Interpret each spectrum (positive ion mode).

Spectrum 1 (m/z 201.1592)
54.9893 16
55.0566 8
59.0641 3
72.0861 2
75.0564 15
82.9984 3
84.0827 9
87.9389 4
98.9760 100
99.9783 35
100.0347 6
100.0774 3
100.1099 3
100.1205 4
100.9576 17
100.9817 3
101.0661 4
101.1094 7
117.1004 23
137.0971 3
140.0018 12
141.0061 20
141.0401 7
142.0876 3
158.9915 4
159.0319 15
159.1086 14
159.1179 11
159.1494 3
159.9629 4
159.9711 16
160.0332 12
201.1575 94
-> By mass alone: 75.0564 C2H7N2O+. Eluted at 1098 s.

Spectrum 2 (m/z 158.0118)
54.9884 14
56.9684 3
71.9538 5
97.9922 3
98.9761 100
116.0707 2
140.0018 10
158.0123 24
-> Likely inorganic or metal-containing ion. Eluted at 1120 s.

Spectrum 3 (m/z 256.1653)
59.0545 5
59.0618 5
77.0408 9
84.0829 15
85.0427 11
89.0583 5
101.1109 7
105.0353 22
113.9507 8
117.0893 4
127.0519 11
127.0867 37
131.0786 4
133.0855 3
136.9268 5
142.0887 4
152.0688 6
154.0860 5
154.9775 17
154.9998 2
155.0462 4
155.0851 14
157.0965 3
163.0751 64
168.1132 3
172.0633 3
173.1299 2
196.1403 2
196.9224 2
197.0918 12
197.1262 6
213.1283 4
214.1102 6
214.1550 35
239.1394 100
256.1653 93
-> Formula candidates: C12H22N3O3+ 0.96. If right, neutral C12H21N3O3, [M+H]+. Assuming C12H22N3O3+: assigned ions: 239.1394 C12H19N2O3+, 214.1550 C10H20N3O2+, 197.0918 C9H13N2O3+, 163.0751 C10H11O2+, 155.0462 C6H7N2O3+, 154.0860 C8H12NO2+, 127.0867 C6H11N2O+. Precursor loses NH3 to 239.1394, C2H2O to 214.1550, C3H9N to 197.0918. Eluted at 1099 s.

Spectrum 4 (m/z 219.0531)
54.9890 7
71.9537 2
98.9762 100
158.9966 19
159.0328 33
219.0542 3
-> Likely metal adduct ion. Eluted at 1112 s.

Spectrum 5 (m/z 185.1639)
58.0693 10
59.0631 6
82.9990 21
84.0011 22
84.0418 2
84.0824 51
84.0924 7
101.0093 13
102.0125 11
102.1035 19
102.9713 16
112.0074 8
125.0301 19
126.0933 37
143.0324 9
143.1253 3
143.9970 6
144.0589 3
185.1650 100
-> Tentative composition C10H21N2O+. This scan alone may not settle the call. Some main peaks are unassigned, so the spectrum may be mixed. Eluted at 1108 s.

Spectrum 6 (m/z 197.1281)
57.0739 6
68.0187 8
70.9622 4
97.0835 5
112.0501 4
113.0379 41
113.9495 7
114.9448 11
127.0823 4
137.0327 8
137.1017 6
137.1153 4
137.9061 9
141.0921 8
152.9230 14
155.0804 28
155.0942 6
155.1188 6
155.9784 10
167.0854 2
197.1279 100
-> Tentative composition C10H17N2O2+. This scan alone may not settle the call. Eluted at 1098 s.

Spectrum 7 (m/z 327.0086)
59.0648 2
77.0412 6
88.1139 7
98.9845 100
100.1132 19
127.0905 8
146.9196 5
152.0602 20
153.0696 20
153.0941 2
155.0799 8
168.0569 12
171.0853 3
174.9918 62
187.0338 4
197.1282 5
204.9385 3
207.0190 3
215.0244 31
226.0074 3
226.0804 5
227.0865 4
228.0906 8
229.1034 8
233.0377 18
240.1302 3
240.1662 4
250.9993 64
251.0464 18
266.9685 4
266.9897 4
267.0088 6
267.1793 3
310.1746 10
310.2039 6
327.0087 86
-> Ion C9H19Cl3O4P+, likely [M+H]+ of C9H18Cl3O4P; structure open. Eluted at 1105 s.

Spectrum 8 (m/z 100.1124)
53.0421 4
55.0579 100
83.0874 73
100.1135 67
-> Composition C6H14N+; not identified further. Eluted at 1103 s.

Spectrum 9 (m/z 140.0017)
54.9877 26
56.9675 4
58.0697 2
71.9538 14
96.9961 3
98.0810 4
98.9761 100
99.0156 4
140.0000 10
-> Likely inorganic or metal-containing ion. Eluted at 1108 s.

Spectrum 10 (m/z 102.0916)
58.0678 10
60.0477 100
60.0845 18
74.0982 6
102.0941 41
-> Tentative composition C5H12NO+. Eluted at 1108 s.

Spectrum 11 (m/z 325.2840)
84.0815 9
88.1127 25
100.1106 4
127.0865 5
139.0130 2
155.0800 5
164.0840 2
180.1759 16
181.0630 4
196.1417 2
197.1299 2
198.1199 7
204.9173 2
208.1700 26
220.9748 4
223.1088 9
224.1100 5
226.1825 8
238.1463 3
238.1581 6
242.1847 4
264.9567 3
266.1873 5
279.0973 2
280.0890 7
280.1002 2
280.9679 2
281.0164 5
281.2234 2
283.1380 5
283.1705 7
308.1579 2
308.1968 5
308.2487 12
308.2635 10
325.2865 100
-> Tentative composition C19H37N2O2+. This scan alone may not settle the call. Eluted at 1110 s.

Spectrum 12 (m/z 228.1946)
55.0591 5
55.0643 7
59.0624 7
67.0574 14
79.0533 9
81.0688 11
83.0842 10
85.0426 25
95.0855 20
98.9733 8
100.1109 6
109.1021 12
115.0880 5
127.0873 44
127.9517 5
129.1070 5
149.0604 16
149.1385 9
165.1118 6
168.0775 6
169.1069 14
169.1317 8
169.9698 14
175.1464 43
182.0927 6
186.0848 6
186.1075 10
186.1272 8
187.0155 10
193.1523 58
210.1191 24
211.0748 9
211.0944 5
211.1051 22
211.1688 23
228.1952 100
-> Composition C13H26NO2+; not identified further. This scan alone may not settle the call. Eluted at 1099 s.

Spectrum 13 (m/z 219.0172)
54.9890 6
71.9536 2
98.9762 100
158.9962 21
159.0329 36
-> Likely metal adduct ion. Eluted at 1099 s.

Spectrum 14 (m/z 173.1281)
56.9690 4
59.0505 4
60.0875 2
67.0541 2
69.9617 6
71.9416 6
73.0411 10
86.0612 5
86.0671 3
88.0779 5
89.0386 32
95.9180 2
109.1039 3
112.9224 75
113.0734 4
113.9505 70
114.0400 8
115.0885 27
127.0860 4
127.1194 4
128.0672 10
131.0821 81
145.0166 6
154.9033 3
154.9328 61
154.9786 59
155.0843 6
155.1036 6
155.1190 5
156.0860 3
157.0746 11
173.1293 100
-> Precursor loses C3H6 to 131.0821. By mass alone: 155.1190 C8H15N2O+, 86.0612 C4H8NO+. Eluted at 1106 s.

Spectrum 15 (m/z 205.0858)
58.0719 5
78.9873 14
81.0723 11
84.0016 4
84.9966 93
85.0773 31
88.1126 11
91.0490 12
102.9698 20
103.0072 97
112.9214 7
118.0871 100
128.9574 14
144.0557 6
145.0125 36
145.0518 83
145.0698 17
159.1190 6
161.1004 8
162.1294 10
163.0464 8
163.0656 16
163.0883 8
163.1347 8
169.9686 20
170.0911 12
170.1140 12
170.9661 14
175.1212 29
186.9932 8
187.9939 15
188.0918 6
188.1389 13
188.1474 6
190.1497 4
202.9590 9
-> Probably not a sample metabolite as such: calcium adduct ion, CaC6H17N2O3+. This scan alone may not settle the call. Eluted at 1111 s.

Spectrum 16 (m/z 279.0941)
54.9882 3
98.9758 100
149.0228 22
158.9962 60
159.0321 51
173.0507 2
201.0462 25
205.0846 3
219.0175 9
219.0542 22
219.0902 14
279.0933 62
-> Likely metal adduct ion. Eluted at 1107 s.

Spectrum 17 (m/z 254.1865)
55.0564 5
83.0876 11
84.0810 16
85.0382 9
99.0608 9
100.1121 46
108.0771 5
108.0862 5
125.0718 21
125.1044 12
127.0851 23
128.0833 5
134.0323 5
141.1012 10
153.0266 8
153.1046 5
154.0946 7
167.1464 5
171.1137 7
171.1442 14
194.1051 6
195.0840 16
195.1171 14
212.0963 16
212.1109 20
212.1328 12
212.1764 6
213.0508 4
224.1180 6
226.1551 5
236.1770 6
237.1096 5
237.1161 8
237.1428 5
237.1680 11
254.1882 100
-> Tentative composition C13H24N3O2+. Eluted at 1109 s.

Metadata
Run type: pooled QC
Method: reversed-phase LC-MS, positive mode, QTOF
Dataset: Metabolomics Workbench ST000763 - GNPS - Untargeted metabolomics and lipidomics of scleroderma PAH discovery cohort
